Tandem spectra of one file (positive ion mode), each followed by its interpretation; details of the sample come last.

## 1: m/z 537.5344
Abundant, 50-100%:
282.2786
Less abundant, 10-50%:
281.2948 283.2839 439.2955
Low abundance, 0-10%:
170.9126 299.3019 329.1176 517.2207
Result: Tentatively N-[2-(hexadecanoylamino)ethyl]hexadecanamide, CCCCCCCCCCCCCCCC(=O)NCCNC(=O)CCCCCCCCCCCCCCC or a related isomer (C34H68N2O2, [M+H]+). Likely class: Fatty Acyls. A better scan would help confirm this. tR 2.9 min.
Ranked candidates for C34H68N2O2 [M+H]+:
0.53 N-[2-(hexadecanoylamino)ethyl]hexadecanamide, CCCCCCCCCCCCCCCC(=O)NCCNC(=O)CCCCCCCCCCCCCCC
0.47 not listed
Assigned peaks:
281.2948: C18H37N2+
282.2786: C18H36NO+

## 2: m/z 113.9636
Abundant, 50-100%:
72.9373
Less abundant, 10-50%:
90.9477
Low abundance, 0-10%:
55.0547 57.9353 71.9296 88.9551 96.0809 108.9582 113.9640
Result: Reads as iron adduct ion (FeC2H4NO+). tR 2.9 min.

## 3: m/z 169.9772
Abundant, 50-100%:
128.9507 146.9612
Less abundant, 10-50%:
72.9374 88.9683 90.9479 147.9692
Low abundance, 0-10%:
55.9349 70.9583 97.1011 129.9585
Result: Reads as inorganic or metal-containing ion. tR 3.0 min.

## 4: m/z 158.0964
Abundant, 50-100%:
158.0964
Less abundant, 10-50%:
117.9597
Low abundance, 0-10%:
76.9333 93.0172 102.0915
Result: Reads as inorganic or metal-containing ion. A better scan would help confirm this. tR 3.0 min.

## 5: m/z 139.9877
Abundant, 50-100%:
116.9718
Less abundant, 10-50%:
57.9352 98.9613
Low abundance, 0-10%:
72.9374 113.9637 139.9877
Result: Reads as inorganic or metal-containing ion. tR 3.0 min.

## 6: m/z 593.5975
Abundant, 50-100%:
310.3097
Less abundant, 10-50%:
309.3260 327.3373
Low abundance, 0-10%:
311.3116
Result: Tentatively CCCCCCCCCCCCCCCCCC(=O)NCCNC(=O)CCCCCCCCCCCCCCCCC or a related isomer (C38H76N2O2, [M+H]+). Likely class: Fatty Acyls. tR 3.1 min.
Ranked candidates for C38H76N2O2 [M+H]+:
0.49 CCCCCCCCCCCCCCCCCC(=O)NCCNC(=O)CCCCCCCCCCCCCCCCC
0.51 not listed
Assigned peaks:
309.3260: C20H41N2+
310.3097: C20H40NO+
327.3373: C20H43N2O+

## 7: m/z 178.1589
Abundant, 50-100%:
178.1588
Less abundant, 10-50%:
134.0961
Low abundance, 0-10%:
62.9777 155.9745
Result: Likely formula C12H19N ([M+H]+, ion C12H20N+). tR 3.1 min.
Assigned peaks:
134.0961: C9H12N+
178.1588: C12H20N+ precursor

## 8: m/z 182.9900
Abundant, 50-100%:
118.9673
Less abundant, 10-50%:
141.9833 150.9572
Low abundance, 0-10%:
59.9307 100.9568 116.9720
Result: Reads as inorganic or metal-containing ion. tR 3.1 min.

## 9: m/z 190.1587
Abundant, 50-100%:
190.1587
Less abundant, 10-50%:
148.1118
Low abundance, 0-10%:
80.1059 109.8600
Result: Likely formula C13H19N ([M+H]+, ion C13H20N+). tR 3.2 min.
Assigned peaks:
148.1118: C10H14N+
190.1587: C13H20N+ precursor

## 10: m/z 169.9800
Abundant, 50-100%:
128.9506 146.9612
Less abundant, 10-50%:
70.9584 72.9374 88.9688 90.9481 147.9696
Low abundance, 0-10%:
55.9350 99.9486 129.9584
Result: Reads as inorganic or metal-containing ion. tR 3.2 min.

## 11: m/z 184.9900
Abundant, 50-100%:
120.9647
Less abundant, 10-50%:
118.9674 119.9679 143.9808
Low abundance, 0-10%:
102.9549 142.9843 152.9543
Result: Reads as inorganic or metal-containing ion. tR 3.3 min.

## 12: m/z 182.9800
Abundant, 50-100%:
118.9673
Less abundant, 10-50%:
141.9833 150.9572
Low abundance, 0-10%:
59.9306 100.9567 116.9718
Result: Reads as inorganic or metal-containing ion. tR 3.3 min.

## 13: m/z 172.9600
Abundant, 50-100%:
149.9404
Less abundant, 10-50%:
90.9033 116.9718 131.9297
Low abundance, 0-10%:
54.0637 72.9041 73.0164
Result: Reads as inorganic or metal-containing ion. tR 3.3 min.

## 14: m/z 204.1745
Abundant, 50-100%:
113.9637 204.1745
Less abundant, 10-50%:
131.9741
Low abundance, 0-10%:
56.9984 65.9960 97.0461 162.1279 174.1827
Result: Best ion formula, uncertain: C14H22N+. A better scan would help confirm this. tR 3.3 min.

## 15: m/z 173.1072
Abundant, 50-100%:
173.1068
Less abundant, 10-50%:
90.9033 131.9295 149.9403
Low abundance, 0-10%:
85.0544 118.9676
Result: Reads as inorganic or metal-containing ion. tR 3.3 min.

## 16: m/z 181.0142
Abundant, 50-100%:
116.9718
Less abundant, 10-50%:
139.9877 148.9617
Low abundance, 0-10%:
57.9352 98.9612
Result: Reads as inorganic or metal-containing ion. tR 3.4 min.

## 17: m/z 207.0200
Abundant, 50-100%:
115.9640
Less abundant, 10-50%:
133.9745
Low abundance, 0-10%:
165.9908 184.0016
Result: Reads as inorganic or metal-containing ion. A better scan would help confirm this. tR 3.4 min.

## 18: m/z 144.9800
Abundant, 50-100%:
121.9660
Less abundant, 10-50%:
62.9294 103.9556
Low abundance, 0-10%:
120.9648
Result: Reads as inorganic or metal-containing ion. A better scan would help confirm this. tR 3.4 min.

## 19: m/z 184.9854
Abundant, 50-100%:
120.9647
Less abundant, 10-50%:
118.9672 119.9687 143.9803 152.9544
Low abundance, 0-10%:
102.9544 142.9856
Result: Reads as inorganic or metal-containing ion. tR 3.4 min.

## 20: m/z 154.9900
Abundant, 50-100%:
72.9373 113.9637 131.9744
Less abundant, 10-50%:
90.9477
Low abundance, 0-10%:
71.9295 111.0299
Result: Reads as inorganic or metal-containing ion. tR 3.6 min.

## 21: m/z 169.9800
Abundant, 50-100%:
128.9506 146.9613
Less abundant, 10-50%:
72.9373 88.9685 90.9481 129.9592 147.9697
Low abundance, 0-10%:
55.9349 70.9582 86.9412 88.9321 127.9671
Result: Reads as inorganic or metal-containing ion. tR 3.7 min.

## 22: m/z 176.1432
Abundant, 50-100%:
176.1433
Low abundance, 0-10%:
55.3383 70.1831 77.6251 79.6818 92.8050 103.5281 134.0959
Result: The ion is C12H18N+. A better scan would help confirm this. tR 3.7 min.

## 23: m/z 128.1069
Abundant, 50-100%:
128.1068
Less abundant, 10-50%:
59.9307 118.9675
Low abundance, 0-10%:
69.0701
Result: The ion is C7H14NO+. tR 3.7 min.

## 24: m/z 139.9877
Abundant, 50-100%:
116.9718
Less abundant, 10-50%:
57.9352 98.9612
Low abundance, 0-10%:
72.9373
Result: Reads as inorganic or metal-containing ion. tR 3.7 min.

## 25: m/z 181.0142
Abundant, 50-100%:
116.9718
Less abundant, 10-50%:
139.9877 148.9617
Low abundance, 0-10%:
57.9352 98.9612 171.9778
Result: Reads as inorganic or metal-containing ion. tR 3.9 min.

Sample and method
Acquired on: Q Exactive
Method: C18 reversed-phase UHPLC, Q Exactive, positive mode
Run type: blank
Data set: SEED - Rat Cecum
